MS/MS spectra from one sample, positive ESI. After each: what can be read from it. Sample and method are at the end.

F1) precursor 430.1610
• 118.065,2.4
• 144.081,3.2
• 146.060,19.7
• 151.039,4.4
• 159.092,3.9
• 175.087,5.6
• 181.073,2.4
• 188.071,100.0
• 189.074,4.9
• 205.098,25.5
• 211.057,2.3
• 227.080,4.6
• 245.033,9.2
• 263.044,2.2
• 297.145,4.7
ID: Ranked ion formulas (unconfirmed): C21H24N3O7+ (95% of fragment height). The first would be C21H23N3O7 as [M+H]+. If C21H24N3O7+: fragment formulas: 205.098 C11H13N2O2+, 188.071 C11H10NO2+, 175.087 C10H11N2O+, 151.039 C8H7O3+, 146.060 C9H8NO+. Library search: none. RT = 67 s

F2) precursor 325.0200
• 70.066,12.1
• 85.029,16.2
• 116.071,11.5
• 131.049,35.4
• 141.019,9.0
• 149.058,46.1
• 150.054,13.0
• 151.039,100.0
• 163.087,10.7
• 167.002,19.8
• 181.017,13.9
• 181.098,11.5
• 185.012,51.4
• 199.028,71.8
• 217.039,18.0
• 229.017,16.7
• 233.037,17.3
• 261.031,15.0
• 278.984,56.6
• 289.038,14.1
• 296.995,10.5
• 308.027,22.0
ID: Low-mass fragments fit 141.019 C6H5O4+, 116.071 C5H10NO2+, 85.029 C4H5O2+, 70.066 C4H8N+. No formula scored well. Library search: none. RT = 79 s

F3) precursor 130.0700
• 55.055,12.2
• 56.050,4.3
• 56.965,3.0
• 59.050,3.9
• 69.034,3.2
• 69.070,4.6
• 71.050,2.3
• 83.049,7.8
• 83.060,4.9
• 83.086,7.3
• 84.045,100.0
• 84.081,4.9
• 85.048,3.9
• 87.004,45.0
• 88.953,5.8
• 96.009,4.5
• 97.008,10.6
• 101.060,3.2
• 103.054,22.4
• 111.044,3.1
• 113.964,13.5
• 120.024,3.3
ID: Low-mass fragments fit 83.086 C6H11+, 55.055 C4H7+. No formula scored well. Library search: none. RT = 81 s

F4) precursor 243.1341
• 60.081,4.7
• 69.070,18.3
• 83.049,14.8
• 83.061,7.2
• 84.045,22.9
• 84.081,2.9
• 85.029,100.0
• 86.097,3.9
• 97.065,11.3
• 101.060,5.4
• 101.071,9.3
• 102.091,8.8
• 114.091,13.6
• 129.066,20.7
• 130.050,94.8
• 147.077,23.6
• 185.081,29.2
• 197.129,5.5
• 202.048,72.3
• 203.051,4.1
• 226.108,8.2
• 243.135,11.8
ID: Best ion formula, uncertain: C11H19N2O4+. Another ion of the same compound would help confirm this. (p = 0.82). RT = 89 s.
Fragment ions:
- 60.081 C3H10N+
- 69.070 C5H9+
- 83.049 C5H7O+
- 83.061 C4H7N2+
- 84.045 C4H6NO+
- 85.029 C4H5O2+
- 97.065 C6H9O+
- 101.060 C5H9O2+
- 101.071 C4H9N2O+
- 102.091 C5H12NO+
- 114.091 C6H12NO+
- 129.066 C5H9N2O2+
- 130.050 C5H8NO3+
- 147.077 C5H11N2O3+ (loss of C6H8O)
- 185.081 C9H13O4+ (loss of C2H6N2)
- 197.129 C10H17N2O2+ (loss of CH2O2)
- 226.108 C11H16NO4+ (loss of NH3)
- 243.135 precursor

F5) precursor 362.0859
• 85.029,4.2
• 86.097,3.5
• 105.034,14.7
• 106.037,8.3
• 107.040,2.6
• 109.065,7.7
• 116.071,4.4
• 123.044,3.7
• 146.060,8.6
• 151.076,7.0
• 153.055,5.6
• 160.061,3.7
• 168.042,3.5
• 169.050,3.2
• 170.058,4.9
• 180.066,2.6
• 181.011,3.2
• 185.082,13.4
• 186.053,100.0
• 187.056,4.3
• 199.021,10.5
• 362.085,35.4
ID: C15H17NNaO8+; most likely C15H17NO8 as [M+Na]+. No structure assigned. Likely class: Organooxygen compounds. (p = 0.76). RT = 89 s.
Fragment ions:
- 85.029 C4H5O2+
- 105.034 C7H5O+
- 109.065 C7H9O+
- 116.071 C5H10NO2+
- 146.060 C9H8NO+
- 151.076 C9H11O2+
- 153.055 C8H9O3+
- 170.058 C9H9NNaO+
- 185.082 C9H13O4+
- 186.053 C9H9NNaO2+
- 199.021 C6H8NaO6+
- 362.085 precursor

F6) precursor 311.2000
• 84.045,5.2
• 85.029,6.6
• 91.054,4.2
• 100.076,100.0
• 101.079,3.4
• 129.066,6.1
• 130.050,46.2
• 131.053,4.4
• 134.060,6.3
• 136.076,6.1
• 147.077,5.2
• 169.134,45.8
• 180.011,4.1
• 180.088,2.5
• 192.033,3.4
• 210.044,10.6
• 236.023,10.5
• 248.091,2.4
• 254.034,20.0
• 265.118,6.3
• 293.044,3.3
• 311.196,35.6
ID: Low-mass fragments fit 85.029 C4H5O2+, 84.045 C4H6NO+. No formula scored well. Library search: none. RT = 90 s

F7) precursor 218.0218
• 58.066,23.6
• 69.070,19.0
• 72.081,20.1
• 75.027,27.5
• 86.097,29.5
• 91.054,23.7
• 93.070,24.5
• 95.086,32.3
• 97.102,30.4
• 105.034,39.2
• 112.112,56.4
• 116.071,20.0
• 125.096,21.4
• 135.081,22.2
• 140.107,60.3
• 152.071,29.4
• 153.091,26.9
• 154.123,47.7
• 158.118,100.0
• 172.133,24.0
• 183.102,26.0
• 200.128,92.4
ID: Low-mass fragments fit 69.070 C5H9+, 58.066 C3H8N+. No formula scored well. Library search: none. RT = 90 s

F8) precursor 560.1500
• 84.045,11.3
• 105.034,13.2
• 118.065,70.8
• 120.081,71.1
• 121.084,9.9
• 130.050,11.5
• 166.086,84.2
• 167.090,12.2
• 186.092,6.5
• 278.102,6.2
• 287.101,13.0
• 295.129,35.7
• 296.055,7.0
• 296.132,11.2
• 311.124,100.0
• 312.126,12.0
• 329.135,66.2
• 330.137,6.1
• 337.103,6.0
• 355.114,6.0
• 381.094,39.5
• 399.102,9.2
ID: Low-mass fragments fit 130.050 C5H8NO3+, 120.081 C8H10N+, 118.065 C8H8N+, 84.045 C4H6NO+. No formula scored well. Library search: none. RT = 92 s

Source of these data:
Organism or sample type: Homo sapiens
Instrument: Q Exactive
Extract: methanol
Material: urine
Clinical group: healthy
Method: C18 positive ESI, Q Exactive
Study: Amerindians UrbanizationGradient
Tags: feces, urine, skin, urban
MassIVE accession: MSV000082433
